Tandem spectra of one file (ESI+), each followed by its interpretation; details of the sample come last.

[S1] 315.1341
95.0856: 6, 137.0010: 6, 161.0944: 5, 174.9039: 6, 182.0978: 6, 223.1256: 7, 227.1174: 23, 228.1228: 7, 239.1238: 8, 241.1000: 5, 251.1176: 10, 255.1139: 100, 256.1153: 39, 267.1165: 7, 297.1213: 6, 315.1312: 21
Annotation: Losses from the precursor: C2H4O2 to 255.1139. Low-mass fragments fit 95.0856 C7H11+. RT 155 s.

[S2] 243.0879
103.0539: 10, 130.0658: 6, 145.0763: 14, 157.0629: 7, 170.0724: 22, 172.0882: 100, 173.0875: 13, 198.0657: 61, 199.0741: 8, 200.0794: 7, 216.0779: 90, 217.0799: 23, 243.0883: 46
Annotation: [M+H]+ of C12H10N4O2, probably lumichrome, Cc1cc2nc3[nH]c(=O)[nH]c(=O)c3nc2cc1C. RT 201 s.

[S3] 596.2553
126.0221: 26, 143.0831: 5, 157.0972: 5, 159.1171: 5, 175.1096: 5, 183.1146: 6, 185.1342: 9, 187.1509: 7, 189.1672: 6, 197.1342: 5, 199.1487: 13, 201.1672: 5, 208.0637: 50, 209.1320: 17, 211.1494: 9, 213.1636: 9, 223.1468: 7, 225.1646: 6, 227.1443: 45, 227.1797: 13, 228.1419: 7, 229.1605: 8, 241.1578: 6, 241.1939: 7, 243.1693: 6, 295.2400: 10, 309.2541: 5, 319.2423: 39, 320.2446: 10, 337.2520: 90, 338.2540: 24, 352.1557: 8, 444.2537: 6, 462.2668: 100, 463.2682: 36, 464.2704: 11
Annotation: Composition C26H46NO10S2+; not identified further. Class: Steroids and steroid derivatives. (p = 0.97). RT 217 s.
Peaks:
  126.0221 C2H8NO3S+
  159.1171 C12H15+
  187.1509 C11H23S+
  189.1672 C11H25S+
  199.1487 C15H19+
  201.1672 C12H25S+
  208.0637 C7H14NO4S+
  209.1320 C16H17+
  213.1636 C16H21+
  225.1646 C17H21+
  227.1797 C17H23+
  228.1419 C12H22NOS+
  241.1578 C17H21O+
  319.2423 C24H31+
  337.2520 C24H33O+

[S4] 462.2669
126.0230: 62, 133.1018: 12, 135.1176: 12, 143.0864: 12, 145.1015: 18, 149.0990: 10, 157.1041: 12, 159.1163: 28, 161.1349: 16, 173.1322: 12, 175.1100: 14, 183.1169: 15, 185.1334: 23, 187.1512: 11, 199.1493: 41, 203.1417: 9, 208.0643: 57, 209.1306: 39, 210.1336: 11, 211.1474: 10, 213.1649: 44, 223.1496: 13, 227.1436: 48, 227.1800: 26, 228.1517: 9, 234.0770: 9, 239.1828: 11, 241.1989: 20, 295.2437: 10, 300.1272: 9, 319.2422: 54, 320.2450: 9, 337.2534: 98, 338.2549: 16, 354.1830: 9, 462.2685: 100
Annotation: Best ion formula, uncertain: C26H40NO4S+. Possibly formed in the source. (p = 0.64). RT 230 s.
Peaks:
  133.1018 C10H13+
  135.1176 C10H15+
  143.0864 C11H11+
  145.1015 C11H13+
  149.0990 C7H17OS+
  157.1041 C9H17S+
  159.1163 C12H15+
  161.1349 C9H21S+
  173.1322 C13H17+
  183.1169 C14H15+
  185.1334 C14H17+
  187.1512 C11H23S+
  208.0643 C7H14NO4S+
  211.1474 C16H19+
  227.1436 C16H19O+
  227.1800 C17H23+
  239.1828 C15H27S+
  241.1989 C15H29S+
  300.1272 C14H22NO4S+
  319.2422 C24H31+
  337.2534 C24H33O+
  462.2685 C26H40NO4S+ precursor

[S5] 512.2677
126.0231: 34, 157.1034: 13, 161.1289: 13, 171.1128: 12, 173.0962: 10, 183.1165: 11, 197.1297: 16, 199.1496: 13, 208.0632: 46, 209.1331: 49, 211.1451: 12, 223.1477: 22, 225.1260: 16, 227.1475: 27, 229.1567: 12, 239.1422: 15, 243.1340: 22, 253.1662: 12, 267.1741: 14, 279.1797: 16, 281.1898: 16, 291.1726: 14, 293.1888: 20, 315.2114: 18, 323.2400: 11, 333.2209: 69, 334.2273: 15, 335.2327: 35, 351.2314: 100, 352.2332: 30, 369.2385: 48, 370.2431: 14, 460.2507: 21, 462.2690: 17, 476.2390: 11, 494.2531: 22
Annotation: Composition C26H42NO7S+; not identified further. RT 233 s.

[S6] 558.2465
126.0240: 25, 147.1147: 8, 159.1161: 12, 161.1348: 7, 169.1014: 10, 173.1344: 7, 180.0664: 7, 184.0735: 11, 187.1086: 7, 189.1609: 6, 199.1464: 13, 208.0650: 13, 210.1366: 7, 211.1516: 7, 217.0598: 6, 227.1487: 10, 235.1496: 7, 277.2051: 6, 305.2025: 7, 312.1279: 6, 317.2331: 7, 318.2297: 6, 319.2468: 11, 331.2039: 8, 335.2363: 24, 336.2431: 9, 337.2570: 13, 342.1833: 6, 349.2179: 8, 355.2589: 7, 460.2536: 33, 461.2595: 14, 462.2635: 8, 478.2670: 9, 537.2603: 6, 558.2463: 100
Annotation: Low-mass fragments fit 169.1014 C13H13+, 159.1161 C12H15+. RT 238 s.

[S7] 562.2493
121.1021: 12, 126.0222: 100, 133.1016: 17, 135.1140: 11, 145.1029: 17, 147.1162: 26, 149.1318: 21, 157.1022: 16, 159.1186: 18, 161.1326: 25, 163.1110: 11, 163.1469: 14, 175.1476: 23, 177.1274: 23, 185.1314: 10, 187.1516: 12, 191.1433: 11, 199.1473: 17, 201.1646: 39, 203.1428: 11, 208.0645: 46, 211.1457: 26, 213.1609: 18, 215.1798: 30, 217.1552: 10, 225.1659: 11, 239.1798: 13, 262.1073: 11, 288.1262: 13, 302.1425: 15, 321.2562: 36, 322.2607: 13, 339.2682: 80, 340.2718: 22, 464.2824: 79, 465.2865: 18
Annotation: Composition C26H44NO8S2+; not identified further. Class: Steroids and steroid derivatives. This scan alone may not settle the call. (p = 0.96). RT 243 s.
Peaks:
  121.1021 C9H13+
  126.0222 C2H8NO3S+
  133.1016 C10H13+
  147.1162 C11H15+
  149.1318 C11H17+
  161.1326 C12H17+
  163.1110 C11H15O+
  175.1476 C13H19+
  177.1274 C12H17O+
  187.1516 C11H23S+
  191.1433 C13H19O+
  199.1473 C15H19+
  201.1646 C15H21+
  203.1428 C14H19O+
  208.0645 C7H14NO4S+
  215.1798 C16H23+
  239.1798 C18H23+
  262.1073 C14H16NO4+
  288.1262 C13H22NO4S+
  302.1425 C14H24NO4S+
  339.2682 C24H35O+
  464.2824 C26H42NO4S+ (H2O4S lost)

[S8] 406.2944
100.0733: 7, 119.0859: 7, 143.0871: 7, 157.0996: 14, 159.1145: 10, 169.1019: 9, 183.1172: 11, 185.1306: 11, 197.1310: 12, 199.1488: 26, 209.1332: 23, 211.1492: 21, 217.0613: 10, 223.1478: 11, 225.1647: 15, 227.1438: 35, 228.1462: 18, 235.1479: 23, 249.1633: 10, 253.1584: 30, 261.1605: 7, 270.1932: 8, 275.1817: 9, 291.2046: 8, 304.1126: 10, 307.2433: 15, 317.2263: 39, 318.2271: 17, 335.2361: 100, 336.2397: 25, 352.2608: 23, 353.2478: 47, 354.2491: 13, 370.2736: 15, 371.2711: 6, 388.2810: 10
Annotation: Ion C24H40NO4+, likely [M+H]+ of C24H39NO4; structure open. Class: Steroids and steroid derivatives. (p = 0.83). RT 254 s.
Possible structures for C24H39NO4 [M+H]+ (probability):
  CC(CCC(N)=O)C1CCC2C3C(=O)CC4CC(O)CCC4(C)C3CC(O)C12C (in silico): 0.15
  other: 0.85
Peaks:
  119.0859 C9H11+
  169.1019 C13H13+
  183.1172 C14H15+
  199.1488 C15H19+
  209.1332 C16H17+
  223.1478 C17H19+
  317.2263 C24H29+ (H11NO4 lost)
  335.2361 C24H31O+ (H9NO3 lost)
  352.2608 C21H36O4+•
  353.2478 C24H33O2+ (2 H2O + NH3 lost)
  370.2736 C24H36NO2+ (2 H2O lost)

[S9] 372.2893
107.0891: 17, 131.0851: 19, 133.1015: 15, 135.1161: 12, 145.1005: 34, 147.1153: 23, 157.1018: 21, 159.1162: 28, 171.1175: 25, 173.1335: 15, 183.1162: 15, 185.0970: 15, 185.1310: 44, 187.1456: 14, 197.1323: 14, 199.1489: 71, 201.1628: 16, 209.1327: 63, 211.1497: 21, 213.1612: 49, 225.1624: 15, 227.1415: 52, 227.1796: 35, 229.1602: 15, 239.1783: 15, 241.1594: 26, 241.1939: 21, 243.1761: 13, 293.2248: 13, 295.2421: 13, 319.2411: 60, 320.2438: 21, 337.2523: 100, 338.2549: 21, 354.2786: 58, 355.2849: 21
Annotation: [M+H-2H2O]+ of C24H41NO4; best candidate, uncertain: CC(CCC(N)=O)C1CCC2C3C(O)CC4CC(O)CCC4(C)C3CC(O)C12C. Class: Steroids and steroid derivatives. (p = 0.56). RT 271 s.
Possible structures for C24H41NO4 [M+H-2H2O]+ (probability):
  CC(CCC(N)=O)C1CCC2C3C(O)CC4CC(O)CCC4(C)C3CC(O)C12C: 0.56
  other: 0.44
Peaks:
  131.0851 C10H11+
  133.1015 C10H13+
  135.1161 C10H15+
  145.1005 C11H13+
  157.1018 C12H13+
  159.1162 C12H15+
  171.1175 C13H15+
  183.1162 C14H15+
  197.1323 C15H17+
  199.1489 C15H19+
  201.1628 C15H21+
  227.1796 C17H23+
  241.1594 C17H21O+
  295.2421 C22H31+ (C2H7NO2 lost)
  319.2411 C24H31+ (2 H2O + NH3 lost)
  337.2523 C24H33O+ (H2O + NH3 lost)
  354.2786 C24H36NO+ (H2O lost)

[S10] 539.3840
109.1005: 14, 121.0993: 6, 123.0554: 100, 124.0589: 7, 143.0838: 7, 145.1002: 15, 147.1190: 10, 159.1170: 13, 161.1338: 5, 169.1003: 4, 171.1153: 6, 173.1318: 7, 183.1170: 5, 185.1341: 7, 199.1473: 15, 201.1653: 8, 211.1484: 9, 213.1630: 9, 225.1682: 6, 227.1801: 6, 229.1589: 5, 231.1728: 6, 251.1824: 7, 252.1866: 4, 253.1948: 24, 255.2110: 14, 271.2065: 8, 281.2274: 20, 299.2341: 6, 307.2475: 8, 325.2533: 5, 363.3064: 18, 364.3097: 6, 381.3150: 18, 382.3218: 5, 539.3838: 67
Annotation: Low-mass fragments fit 173.1318 C13H17+, 159.1170 C12H15+, 123.0554 C6H7N2O+, 109.1005 C8H13+. RT 278 s.

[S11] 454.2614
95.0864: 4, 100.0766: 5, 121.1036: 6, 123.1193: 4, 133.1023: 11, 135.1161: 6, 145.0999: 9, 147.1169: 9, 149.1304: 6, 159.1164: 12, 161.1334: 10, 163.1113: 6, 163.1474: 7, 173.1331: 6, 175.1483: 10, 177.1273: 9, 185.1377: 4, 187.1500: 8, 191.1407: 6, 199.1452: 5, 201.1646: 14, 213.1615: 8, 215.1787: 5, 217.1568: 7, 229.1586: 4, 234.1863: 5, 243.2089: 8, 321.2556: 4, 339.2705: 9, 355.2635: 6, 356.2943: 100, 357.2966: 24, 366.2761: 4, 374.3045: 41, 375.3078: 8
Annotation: Best ion formula, uncertain: C24H40NO5S+. (p = 0.80). RT 283 s.
Peaks:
  95.0864 C7H11+
  100.0766 C5H10NO+
  135.1161 C10H15+
  147.1169 C11H15+
  159.1164 C12H15+
  161.1334 C12H17+
  163.1113 C11H15O+
  163.1474 C12H19+
  173.1331 C13H17+
  175.1483 C13H19+
  177.1273 C12H17O+
  201.1646 C15H21+
  215.1787 C16H23+
  229.1586 C16H21O+
  339.2705 C21H39OS+
  355.2635 C24H35O2+ (H5NO3S lost)
  356.2943 C24H38NO+ (H2O4S lost)
  374.3045 C24H40NO2+ (SO3 lost)

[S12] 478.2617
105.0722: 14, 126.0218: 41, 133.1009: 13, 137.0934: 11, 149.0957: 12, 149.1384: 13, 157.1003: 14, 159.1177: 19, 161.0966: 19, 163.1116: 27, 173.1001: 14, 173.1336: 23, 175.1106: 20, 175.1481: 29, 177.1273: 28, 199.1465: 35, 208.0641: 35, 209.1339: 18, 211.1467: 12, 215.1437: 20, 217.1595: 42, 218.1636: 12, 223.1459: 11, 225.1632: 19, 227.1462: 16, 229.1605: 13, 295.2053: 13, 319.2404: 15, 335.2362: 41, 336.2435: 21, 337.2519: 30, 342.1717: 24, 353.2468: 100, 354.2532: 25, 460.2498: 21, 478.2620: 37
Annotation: Ion C26H40NO5S+, likely [M+H]+ of C26H39NO5S; structure open. Class: Steroids and steroid derivatives. (p = 0.88). RT 287 s.
Possible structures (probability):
  CC(CCC(=O)NCCS(=O)(=O)O)C1CCC2C3C=CC4=CC(=O)CCC4(C)C3CCC12C as [M+H]+ (in silico): 0.17
  CC(CCC(=O)NCCS(=O)(=O)O)C1CCC2C3C(O)CC4=CC(=O)CCC4(C)C3CCC12C as [M+H-H2O]+: 0.06
  other: 0.77
Peaks:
  105.0722 C5H13S+
  126.0218 C2H8NO3S+
  133.1009 C10H13+
  149.0957 C10H13O+
  157.1003 C12H13+
  159.1177 C12H15+
  161.0966 C11H13O+
  163.1116 C11H15O+
  173.1001 C9H17OS+
  175.1481 C13H19+
  177.1273 C12H17O+
  208.0641 C7H14NO4S+
  215.1437 C15H19O+
  217.1595 C15H21O+
  225.1632 C17H21+
  227.1462 C13H23OS+
  295.2053 C21H27O+
  335.2362 C24H31O+
  336.2435 C24H32O+•
  337.2519 C24H33O+
  353.2468 C24H33O2+
  460.2498 C26H38NO4S+ (H2O lost)
  478.2620 C26H40NO5S+ precursor

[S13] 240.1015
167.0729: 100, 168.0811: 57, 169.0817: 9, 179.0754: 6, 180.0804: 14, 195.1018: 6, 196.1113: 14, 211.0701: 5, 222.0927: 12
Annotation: Ion C15H14NO2+, likely [M+H]+ of C15H13NO2; structure open. (p = 0.86). RT 300 s.
Peaks:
  167.0729 C12H9N+•
  168.0811 C12H10N+ (C3H4O2 lost)
  180.0804 C13H10N+ (C2H4O2 lost)
  196.1113 C14H14N+ (CO2 lost)

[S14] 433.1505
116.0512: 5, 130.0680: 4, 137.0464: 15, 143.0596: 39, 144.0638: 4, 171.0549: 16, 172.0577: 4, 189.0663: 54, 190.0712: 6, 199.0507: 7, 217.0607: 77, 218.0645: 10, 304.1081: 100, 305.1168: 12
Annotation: Ion C23H21N4O5+, likely [M+H]+ of C23H20N4O5; structure open. (p = 0.71). RT 308 s.
Peaks:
  137.0464 C5H5N4O+
  143.0596 C9H7N2+
  171.0549 C10H7N2O+
  189.0663 C10H9N2O2+
  199.0507 C11H7N2O2+
  217.0607 C11H9N2O3+
  304.1081 C18H14N3O2+
  305.1168 C20H17O3+

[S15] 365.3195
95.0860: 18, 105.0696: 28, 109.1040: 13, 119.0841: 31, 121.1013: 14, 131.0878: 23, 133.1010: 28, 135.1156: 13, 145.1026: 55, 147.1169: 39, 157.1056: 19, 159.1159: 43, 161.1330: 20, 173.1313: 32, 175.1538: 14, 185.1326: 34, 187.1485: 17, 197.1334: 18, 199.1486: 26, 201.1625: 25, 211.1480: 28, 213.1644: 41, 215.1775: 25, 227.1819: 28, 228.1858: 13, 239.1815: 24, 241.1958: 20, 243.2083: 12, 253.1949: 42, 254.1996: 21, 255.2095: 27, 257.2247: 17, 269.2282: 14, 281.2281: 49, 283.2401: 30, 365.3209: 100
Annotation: Best ion formula, uncertain: C27H41+. Possibly formed in the source. RT 314 s.

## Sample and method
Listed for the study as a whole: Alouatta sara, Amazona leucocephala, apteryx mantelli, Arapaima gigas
MS platform: maXis
Run details: order: accipitriformes; method: positive ESI, C18, maXis qTOF; extract: methanol (100%); material: gall bladder
Project: BileAcid - AnimalExtracts 88 positive
Accession: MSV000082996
